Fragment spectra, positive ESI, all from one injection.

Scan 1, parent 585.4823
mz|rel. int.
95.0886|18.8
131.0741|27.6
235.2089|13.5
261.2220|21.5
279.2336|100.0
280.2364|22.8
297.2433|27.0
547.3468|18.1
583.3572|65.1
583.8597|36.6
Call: Unassigned. RT = 7.5 min

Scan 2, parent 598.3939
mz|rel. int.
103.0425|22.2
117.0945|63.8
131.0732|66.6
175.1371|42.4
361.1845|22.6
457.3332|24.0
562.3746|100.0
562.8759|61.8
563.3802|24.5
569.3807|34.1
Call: Neutral losses: 2 H2O to 562.3746. RT = 7.6 min

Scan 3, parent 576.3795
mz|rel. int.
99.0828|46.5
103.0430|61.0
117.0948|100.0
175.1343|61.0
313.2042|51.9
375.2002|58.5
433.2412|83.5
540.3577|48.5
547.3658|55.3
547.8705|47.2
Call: Neutral losses: 2 H2O to 540.3577. RT = 7.6 min

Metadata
Source: Mus musculus
Instrument: impact
Infection phase: post
Material: feces
Extract: 50% methanol
Time: day 90 post-infection
Latitude and longitude as deposited: 32.84 N, 117.26 W
Method: LC-MS C18 positive ESI, maXis Impact
Treatment: uninfected control
Health: healthy
Accession: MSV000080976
